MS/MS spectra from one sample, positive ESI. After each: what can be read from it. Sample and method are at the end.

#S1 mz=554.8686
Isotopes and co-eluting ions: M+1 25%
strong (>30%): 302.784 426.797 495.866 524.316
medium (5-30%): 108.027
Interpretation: Likely inorganic or metal-containing ion. RT = 3.5 min Energy setting: 30.

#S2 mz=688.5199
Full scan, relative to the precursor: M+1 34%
strong (>30%): 84.972 87.044 [C4H7O2+] 89.060 [C4H9O2+] 91.042 133.086 [C6H13O3+] 141.985 144.174 625.894
Interpretation: Ion formula probably C34H74NO12+. RT = 3.5 min Energy setting: 30.

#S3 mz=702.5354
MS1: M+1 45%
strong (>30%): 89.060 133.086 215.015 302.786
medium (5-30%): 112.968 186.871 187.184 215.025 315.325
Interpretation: Ion formula probably C35H76NO12+. RT = 3.5 min Energy setting: 30.

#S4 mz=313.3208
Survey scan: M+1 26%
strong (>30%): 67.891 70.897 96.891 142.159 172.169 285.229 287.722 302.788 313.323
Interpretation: Ion formula probably C19H41N2O+. The call may need more than this one scan. Much of the strong signal is not assigned to this ion. RT = 3.6 min Energy setting: 30.

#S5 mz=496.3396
strong (>30%): 62.017 68.012 89.060 104.107 [C5H14NO+] 133.086 139.938 184.073 [C5H15NO4P+]
Interpretation: Ion formula probably C24H51NO7P+. The spectrum may be mixed. RT = 3.6 min Energy setting: 30.

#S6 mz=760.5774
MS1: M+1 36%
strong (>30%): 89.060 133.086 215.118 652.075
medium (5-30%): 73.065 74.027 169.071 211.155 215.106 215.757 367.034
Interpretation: Ion formula probably C38H82NO13+. RT = 3.6 min Energy setting: 30.

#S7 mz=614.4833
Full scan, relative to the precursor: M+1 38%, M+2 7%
strong (>30%): 89.060 [C4H9O2+] 133.086 [C6H13O3+] 302.797
medium (5-30%): 87.919 193.995 194.123 203.112 232.137 339.123 575.002
Interpretation: Ion formula probably C31H68NO10+. RT = 3.6 min Energy setting: 30.
Structure candidates for C31H64O10 [M+NH4]+, most likely first: CCCCCCCCCCCCCOCCOCCOCCOCCOCCOCCOCCOCCOCCO 0.22 | none of these 0.78

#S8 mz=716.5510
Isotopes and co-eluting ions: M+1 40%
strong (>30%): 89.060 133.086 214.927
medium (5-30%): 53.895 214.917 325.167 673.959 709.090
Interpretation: Ion formula probably C36H78NO12+. RT = 3.6 min Energy setting: 30.

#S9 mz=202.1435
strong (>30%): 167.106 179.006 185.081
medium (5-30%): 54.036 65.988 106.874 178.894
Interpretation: Ion formula probably C10H20NO3+. The call may need more than this one scan. Much of the strong signal is not assigned to this ion. The spectrum may be mixed. RT = 3.6 min Energy setting: 30.

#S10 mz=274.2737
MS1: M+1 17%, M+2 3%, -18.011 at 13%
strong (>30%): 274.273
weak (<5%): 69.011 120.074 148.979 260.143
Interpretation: The ion is C16H36NO2+. This scan alone may not settle the call. RT = 3.6 min Energy setting: 30.

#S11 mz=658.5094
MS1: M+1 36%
strong (>30%): 89.060 [C4H9O2+] 133.086 [C6H13O3+] 302.796 592.181
medium (5-30%): 64.910 96.964 130.909 136.819 177.113 [C8H17O4+] 211.782 213.049 496.584 607.294
Interpretation: Ion formula probably C33H72NO11+. This scan alone may not settle the call. RT = 3.6 min Energy setting: 30.

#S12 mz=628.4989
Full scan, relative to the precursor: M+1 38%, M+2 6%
strong (>30%): 89.060 [C4H9O2+] 133.086 [C6H13O3+] 215.115
medium (5-30%): 53.916 71.086 [C5H11+] 74.036 88.015 89.898 127.087 135.005 182.851 183.884 213.220 316.210
Interpretation: C32H70NO10+; most likely C32H66O10 as [M+NH4]+. No structure assigned. RT = 3.6 min Energy setting: 30.
Structure candidates for C32H66O10 [M+NH4]+, most likely first: CCCCCCCCCCCCCCOCCOCCOCCOCCOCCOCCOCCOCCOCCO 0.30 | CCCCCCCOCCOCCOCCOCCOCCOCCOCCOCCOCCOCCCCCCC 0.13 | CCCCCCCCOCCOCCOCCOCCOCCOCCOCCOCCOCCOCCCCCC 0.11 | CCCCCCCCCCCCOCCCCOCCOCCOCCOCCOCCOCCOCCOCCO 0.05 | CCCCCCCCCCOCCOCCOCCOCCOCCOCCOCCOCCOCCOCCCC 0.04 | none of these 0.37

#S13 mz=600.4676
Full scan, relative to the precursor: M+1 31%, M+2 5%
strong (>30%): 89.060 [C4H9O2+] 133.086 [C6H13O3+] 302.794
medium (5-30%): 113.082
Interpretation: Tentatively Polidocanol, CCCCCCCCCCCCOCCOCCOCCOCCOCCOCCOCCOCCOCCO or a related isomer (C30H62O10, [M+NH4]+). RT = 3.7 min Energy setting: 30.
Structure candidates for C30H62O10 [M+NH4]+, most likely first: Polidocanol, CCCCCCCCCCCCOCCOCCOCCOCCOCCOCCOCCOCCOCCO 0.32 | CCCCCCOCCOCCOCCOCCOCCOCCOCCOCCOCCOCCCCCC 0.08 | CCCCCCCOCCOCCOCCOCCOCCOCCOCCOCCOCCOCCCCC 0.06 | none of these 0.54

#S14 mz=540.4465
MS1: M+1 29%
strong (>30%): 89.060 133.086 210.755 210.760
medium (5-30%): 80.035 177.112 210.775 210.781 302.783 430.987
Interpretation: Ion formula probably C28H62NO8+. RT = 3.7 min Energy setting: 30.
Structure candidates for C28H58O8 [M+NH4]+, most likely first: CCCCCCCCCCCCCCOCCOCCOCCOCCOCCOCCOCCO 0.39 | none of these 0.61

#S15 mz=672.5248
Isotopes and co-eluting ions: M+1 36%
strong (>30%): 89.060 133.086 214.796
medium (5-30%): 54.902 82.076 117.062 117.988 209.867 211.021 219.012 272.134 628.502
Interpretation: No formula scored well. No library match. RT = 3.7 min Energy setting: 30.

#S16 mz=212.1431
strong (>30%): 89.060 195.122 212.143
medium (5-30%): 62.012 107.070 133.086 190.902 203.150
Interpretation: No formula scored well. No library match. The spectrum may be mixed. RT = 3.7 min Energy setting: 30.

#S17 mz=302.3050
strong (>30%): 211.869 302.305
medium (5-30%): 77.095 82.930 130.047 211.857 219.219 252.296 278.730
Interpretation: Ion formula probably C18H40NO2+. Much of the strong signal is not assigned to this ion. The spectrum may be mixed. RT = 3.7 min Energy setting: 30.

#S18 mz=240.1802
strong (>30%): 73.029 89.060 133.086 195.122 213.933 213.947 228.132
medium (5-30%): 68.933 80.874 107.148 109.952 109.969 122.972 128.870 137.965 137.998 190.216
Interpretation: Ion formula probably C10H26NO5+. The call may need more than this one scan. Much of the strong signal is not assigned to this ion. The spectrum may be mixed. RT = 3.7 min Energy setting: 30.

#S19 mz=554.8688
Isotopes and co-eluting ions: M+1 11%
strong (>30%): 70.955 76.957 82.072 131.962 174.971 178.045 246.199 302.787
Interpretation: Likely inorganic or metal-containing ion. RT = 3.7 min Energy setting: 30.

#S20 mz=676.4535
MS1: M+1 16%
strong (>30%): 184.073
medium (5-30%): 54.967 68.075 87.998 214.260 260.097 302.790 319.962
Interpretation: Tentatively the lipid PS 29:0 (C35H68NO10P, [M+H-H2O]+). RT = 3.7 min Energy setting: 30.

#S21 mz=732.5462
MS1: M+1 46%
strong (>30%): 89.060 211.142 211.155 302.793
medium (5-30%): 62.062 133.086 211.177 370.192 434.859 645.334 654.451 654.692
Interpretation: No formula scored well. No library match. RT = 3.8 min Energy setting: 30.

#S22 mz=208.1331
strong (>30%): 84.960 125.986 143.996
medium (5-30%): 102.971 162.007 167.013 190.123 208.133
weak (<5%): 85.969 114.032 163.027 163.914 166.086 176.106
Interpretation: Ion formula probably C12H18NO2+. The call may need more than this one scan. Much of the strong signal is not assigned to this ion. The spectrum may be mixed. RT = 3.8 min Energy setting: 30.

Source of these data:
Acquired on: Thermo Q Exactive HF-X Orbitrap
Study design: Hep3B liver cells expressing wild type or I148M mutant PNPLA3 were grown with or without oleic acid to study effects on the cellular lipidome. The design crosses genotype with oleic acid supplementation, with three biological replicates and technical injections each.
This injection: run type: pooled QC; method: data-dependent MS2, positive mode; material: Hep3B Cells; chromatography: Reversed phase; Thermo Accucore C30 (150 x 2.1mm,2.6um)
Study: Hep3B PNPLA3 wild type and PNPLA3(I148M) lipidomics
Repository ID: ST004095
